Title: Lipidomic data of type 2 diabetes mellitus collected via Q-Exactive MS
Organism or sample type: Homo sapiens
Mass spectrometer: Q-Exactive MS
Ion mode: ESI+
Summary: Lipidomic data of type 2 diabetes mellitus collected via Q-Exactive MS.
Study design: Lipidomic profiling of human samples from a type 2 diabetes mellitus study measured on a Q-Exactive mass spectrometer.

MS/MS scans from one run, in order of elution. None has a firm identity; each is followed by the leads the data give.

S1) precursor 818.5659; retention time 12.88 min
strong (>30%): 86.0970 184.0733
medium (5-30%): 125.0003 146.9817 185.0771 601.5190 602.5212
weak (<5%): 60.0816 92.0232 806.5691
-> Ion C47H81NO8P+, likely [M+H]+ of C47H80NO8P; structure open. Class: Glycerophospholipids.
Peaks: m/z 86.0970 C5H12N+ | m/z 125.0003 C2H6O4P+ | m/z 184.0733 C5H15NO4P+

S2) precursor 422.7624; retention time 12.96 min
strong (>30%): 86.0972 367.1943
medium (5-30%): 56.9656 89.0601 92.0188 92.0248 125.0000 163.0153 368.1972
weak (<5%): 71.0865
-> Low-mass fragments fit 92.0248 C4H2N3+, 89.0601 C4H9O2+, 86.0972 C5H12N+. Formula: undetermined. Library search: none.

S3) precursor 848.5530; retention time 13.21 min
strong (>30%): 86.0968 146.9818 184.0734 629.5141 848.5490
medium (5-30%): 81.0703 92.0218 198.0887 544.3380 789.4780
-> Low-mass fragments fit 86.0968 C5H12N+, 81.0703 C6H9+. Formula: undetermined. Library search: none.

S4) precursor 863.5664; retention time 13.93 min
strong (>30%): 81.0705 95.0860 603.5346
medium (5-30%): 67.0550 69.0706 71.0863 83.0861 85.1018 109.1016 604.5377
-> Ion formula C45H84O13P+; adduct and structure open. Class: Glycerophospholipids.
Peaks: m/z 67.0550 C5H7+ | m/z 69.0706 C5H9+ | m/z 71.0863 C5H11+ | m/z 81.0705 C6H9+ | m/z 83.0861 C6H11+ | m/z 85.1018 C6H13+ | m/z 95.0860 C7H11+ | m/z 109.1016 C8H13+

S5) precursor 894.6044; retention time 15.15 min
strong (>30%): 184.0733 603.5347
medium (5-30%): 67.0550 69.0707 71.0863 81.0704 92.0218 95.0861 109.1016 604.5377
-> Low-mass fragments fit 109.1016 C8H13+, 95.0861 C7H11+, 81.0704 C6H9+, 71.0863 C5H11+, 67.0550 C5H7+. Formula: undetermined. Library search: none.

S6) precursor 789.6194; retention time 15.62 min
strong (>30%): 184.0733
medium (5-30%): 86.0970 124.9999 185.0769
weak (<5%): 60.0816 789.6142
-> Likely the lipid PC 36:1 (C44H86NO8P, [M+H]+). What was isolated is the M+1 isotope of that ion.

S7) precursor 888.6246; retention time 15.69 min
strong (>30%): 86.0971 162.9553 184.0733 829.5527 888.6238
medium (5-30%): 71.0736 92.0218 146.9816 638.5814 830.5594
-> Losses from the precursor: C3H9N to 829.5527. Low-mass fragments fit 86.0971 C5H12N+. Formula: undetermined. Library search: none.

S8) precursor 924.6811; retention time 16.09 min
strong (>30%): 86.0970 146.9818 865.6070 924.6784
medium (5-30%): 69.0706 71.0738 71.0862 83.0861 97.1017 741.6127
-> Low-mass fragments fit 97.1017 C7H13+, 86.0970 C5H12N+, 83.0861 C6H11+, 71.0862 C5H11+, 69.0706 C5H9+. Formula: undetermined. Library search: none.

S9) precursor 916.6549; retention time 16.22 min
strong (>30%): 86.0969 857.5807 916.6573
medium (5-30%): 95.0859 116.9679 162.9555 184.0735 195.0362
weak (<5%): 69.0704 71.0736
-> Low-mass fragments fit 95.0859 C7H11+, 86.0969 C5H12N+, 69.0704 C5H9+. Formula: undetermined. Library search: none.

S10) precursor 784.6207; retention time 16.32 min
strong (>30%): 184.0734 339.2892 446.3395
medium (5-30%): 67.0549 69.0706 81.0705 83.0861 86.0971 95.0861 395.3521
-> Best ion formula, uncertain: C45H87NO7P+. Class: Glycerophospholipids.
Peaks: m/z 67.0549 C5H7+ | m/z 69.0706 C5H9+ | m/z 81.0705 C6H9+ | m/z 83.0861 C6H11+ | m/z 86.0971 C5H12N+ | m/z 95.0861 C7H11+ | m/z 184.0734 C5H15NO4P+ | m/z 395.3521 C25H47O3+ | m/z 446.3395 C24H49NO4P+

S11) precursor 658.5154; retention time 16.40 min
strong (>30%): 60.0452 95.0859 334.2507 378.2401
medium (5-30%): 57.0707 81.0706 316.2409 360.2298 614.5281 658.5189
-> Losses from the precursor: CO2 to 614.5281. Low-mass fragments fit 95.0859 C7H11+, 81.0706 C6H9+. Formula: undetermined. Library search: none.

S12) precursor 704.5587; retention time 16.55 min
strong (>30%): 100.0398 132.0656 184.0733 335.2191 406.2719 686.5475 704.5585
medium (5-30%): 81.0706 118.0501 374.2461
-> Low-mass fragments fit 132.0656 C5H10NO3+, 118.0501 C4H8NO3+, 100.0398 C4H6NO2+, 81.0706 C6H9+. Formula candidates: C41H74N3O6+ (score 0.30, explains 86%). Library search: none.

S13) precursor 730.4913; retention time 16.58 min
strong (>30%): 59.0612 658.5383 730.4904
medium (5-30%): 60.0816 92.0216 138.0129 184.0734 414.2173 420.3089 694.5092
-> Formula: undetermined. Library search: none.

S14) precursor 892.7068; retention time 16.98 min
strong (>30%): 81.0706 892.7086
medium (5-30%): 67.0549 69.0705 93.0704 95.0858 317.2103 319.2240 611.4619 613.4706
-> Best ion formula, uncertain: C55H96NaO7+.

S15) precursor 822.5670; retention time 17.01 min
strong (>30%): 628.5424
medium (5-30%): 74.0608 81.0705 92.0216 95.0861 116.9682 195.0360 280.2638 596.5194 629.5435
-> Low-mass fragments fit 95.0861 C7H11+, 81.0705 C6H9+, 74.0608 C3H8NO+. Formula: undetermined. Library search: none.
